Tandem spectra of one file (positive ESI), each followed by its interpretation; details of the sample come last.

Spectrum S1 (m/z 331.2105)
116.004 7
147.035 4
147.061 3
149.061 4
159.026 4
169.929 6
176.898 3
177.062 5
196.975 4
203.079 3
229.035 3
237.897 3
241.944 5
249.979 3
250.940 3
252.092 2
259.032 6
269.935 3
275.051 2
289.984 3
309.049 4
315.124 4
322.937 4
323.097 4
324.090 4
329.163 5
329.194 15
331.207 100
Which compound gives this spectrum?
Tentative composition C15H32NaO6+. This ion alone may not settle the call. RT 3.0 min.

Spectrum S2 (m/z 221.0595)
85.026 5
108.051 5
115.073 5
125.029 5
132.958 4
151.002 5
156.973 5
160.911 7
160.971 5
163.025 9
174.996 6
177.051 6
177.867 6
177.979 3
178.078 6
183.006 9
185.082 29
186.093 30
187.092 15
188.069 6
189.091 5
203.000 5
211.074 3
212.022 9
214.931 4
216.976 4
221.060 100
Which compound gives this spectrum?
Ion formula C10H10ClN4+; adduct and structure open. A better scan would help confirm this. RT 1.3 min.

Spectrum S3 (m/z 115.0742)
80.964 4
90.948 7
91.080 6
92.946 4
97.064 36 C6H9O+ (loss of H2O)
101.938 5
108.958 4
115.075 100 precursor
Annotation?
C6H11O2+; most likely C6H10O2 as [M+H]+. No structure assigned. A better scan would help confirm this. RT 1.5 min.
Chance of each structure for C6H10O2 [M+H]+: Gamma-Caprolactone, CCC1CCC(=O)O1, p=13%; 5-Hexanolide, CC1CCCC(=O)O1, p=4%; Cyclopentanecarboxylic acid, O=C(O)C1CCCC1, p=4%; Hexane-2,5-dione, CC(=O)CCC(C)=O, p=4%; 4-Methyl-2-pentenoic acid, CC(C)C=CC(=O)O, p=3%; none of these, p=72%

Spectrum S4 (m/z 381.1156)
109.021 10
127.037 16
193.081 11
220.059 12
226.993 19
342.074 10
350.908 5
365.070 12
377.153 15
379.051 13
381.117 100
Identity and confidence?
Tentative composition C16H22NaO9+. A better scan would help confirm this. RT 2.0 min.

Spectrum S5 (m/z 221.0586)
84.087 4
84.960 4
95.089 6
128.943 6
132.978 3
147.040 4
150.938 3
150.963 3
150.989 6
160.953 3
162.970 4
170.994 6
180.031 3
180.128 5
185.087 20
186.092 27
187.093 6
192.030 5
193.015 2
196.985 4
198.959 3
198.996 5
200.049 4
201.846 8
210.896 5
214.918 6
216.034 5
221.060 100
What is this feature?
Ion formula C10H10ClN4+; adduct and structure open. A better scan would help confirm this. RT 1.3 min.

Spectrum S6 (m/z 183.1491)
105.068 9
112.004 3
113.961 5
114.953 3
119.973 5
122.937 4
124.991 6
126.955 4
133.979 4
141.954 8
142.948 9
151.056 3
156.138 100 C9H18NO+ (loss of HCN)
157.137 11
159.969 29
161.078 4
167.099 3
177.963 6
178.981 6
183.149 41 precursor
What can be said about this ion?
C10H19N2O+; most likely C10H18N2O as [M+H]+. No structure assigned. A better scan would help confirm this. RT 3.0 min.

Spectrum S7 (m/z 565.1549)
171.117 4
189.015 3
194.915 4
283.058 21 C16H11O5+
284.068 4
296.061 4
297.097 4 C14H17O7+
313.068 74 C17H13O6+
314.072 13
323.075 4 C15H15O8+
324.093 7
335.944 4
337.072 21 C19H13O6+
367.060 5
379.084 6 C14H19O12+
380.085 6
397.088 15 C21H17O8+
398.095 6
415.099 23 C21H19O9+
416.103 8
416.140 4
433.037 5 C19H13O12+
433.114 95 C21H21O10+
433.165 4
434.113 28
435.117 5
494.819 4
565.155 100 precursor
Annotation?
Tentatively O=c1cc(-c2ccc(O)cc2)oc2c(C3OC(CO)C(O)C(O)C3OC3OC(CO)C(O)C3O)c(O)cc(O)c12 or a related isomer (C26H28O14, [M+H]+). RT 2.3 min.
Chance of each structure for C26H28O14 [M+H]+: Isovitexin 2''-O-arabinoside, O=c1cc(-c2ccc(O)cc2)oc2cc(O)c(C3OC(CO)C(O)C(O)C3OC3OCC(O)C(O)C3O)c(O)c12, p=10%; O=c1cc(-c2ccc(O)cc2)oc2c(C3OC(CO)C(O)C(O)C3OC3OCC(O)C(O)C3O)c(O)cc(O)c12, p=6%; O=c1cc(-c2ccc(O)cc2)oc2c(C3OC(CO)C(O)C(O)C3OC3OC(CO)C(O)C3O)c(O)cc(O)c12, p=4%; none of these, p=80%

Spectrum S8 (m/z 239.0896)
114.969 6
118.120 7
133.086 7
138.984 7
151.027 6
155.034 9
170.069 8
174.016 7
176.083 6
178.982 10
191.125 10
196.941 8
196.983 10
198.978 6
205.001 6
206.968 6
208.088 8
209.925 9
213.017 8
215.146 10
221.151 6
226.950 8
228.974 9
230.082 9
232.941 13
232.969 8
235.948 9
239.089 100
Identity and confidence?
Tentative composition C10H16NaO5+. This ion alone may not settle the call. RT 2.9 min.

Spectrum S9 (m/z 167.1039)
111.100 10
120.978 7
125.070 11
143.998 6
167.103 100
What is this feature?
Tentative composition C6H11N6+. RT 2.2 min.

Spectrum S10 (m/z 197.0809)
84.949 5
88.037 6
91.052 6
109.067 6
116.948 6
122.891 6
127.037 4
129.994 2
137.059 100 C8H9O2+ (loss of C2H4O2)
139.075 5 C8H11O2+ (loss of C2H2O2)
155.975 17
158.964 7
159.979 4
160.010 4
172.949 5
173.003 5
173.986 10
177.028 5
179.069 69 C10H11O3+ (loss of H2O)
180.065 9
185.045 4
192.960 6
193.017 6
195.122 5
197.082 34 precursor
Identity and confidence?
Ion formula C10H13O4+; adduct and structure open. A better scan would help confirm this. RT 2.0 min.

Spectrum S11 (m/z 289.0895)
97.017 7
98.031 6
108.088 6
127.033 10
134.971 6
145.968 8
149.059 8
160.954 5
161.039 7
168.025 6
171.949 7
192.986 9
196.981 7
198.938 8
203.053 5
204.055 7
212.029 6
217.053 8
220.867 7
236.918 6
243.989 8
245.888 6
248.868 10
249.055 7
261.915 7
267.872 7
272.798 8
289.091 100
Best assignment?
Tentative composition C10H18NaO8+. A better scan would help confirm this. RT 0.6 min.

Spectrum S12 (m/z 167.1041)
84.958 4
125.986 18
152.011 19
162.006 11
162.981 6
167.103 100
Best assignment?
Tentative composition C6H11N6+. A better scan would help confirm this. RT 2.3 min.

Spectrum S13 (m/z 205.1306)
84.960 7
115.041 7
178.118 32 C9H17NNaO+ (loss of HCN)
179.123 7
181.990 6
205.132 100 precursor
What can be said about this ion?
Ion formula C10H18N2NaO+; adduct and structure open. A better scan would help confirm this. RT 3.0 min.

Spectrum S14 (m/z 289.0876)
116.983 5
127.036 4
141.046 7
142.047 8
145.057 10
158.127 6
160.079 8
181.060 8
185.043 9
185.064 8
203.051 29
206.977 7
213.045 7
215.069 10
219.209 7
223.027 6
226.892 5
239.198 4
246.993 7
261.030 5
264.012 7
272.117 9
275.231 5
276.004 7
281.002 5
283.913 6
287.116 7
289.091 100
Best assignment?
Tentative composition C10H18NaO8+. A better scan would help confirm this. RT 0.6 min.

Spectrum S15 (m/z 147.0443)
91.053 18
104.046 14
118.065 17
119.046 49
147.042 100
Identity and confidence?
Ion formula C9H7O2+; adduct and structure open. A better scan would help confirm this. RT 3.0 min.

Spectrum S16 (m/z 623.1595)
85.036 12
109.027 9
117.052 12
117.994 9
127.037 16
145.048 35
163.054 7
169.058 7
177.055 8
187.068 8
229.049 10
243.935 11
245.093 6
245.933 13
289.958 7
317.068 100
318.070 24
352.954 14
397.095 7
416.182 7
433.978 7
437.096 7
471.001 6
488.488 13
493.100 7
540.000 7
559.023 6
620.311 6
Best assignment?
Tentative composition C28H31O16+. A better scan would help confirm this. RT 3.0 min.

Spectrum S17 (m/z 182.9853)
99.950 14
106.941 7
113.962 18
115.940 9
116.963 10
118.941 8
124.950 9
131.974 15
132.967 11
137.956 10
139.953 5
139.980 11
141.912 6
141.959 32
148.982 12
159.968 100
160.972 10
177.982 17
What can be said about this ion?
Reads as inorganic or metal-containing ion. RT 1.2 min.

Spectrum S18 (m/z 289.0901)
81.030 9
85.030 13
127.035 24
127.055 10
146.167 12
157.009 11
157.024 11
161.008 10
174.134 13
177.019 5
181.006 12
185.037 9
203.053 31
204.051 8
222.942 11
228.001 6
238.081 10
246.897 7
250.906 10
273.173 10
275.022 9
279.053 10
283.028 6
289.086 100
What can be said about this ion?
Tentative composition C10H18NaO8+. A better scan would help confirm this. RT 0.6 min.

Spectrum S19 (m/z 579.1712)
271.059 100 C15H11O5+
272.059 13
273.073 3
433.064 2
433.112 55 C21H21O10+
434.113 8
435.109 5
579.169 18 precursor
Which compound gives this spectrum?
Tentatively Isorhoifolin, CC1OC(OCC2OC(Oc3cc(O)c4c(=O)cc(-c5ccc(O)cc5)oc4c3)C(O)C(O)C2O)C(O)C(O)C1O or a related isomer (C27H30O14, [M+H]+). RT 2.7 min.
Chance of each structure for C27H30O14 [M+H]+: Isorhoifolin, CC1OC(OCC2OC(Oc3cc(O)c4c(=O)cc(-c5ccc(O)cc5)oc4c3)C(O)C(O)C2O)C(O)C(O)C1O, p=67%; none of these, p=33%

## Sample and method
Organism: Citrus medica
MS platform: maXis 4G
Study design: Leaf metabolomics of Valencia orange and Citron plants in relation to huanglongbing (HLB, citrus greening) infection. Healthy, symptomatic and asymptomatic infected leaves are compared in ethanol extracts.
Extract: ethanol
Material: leaf
Strain: Citron
Study: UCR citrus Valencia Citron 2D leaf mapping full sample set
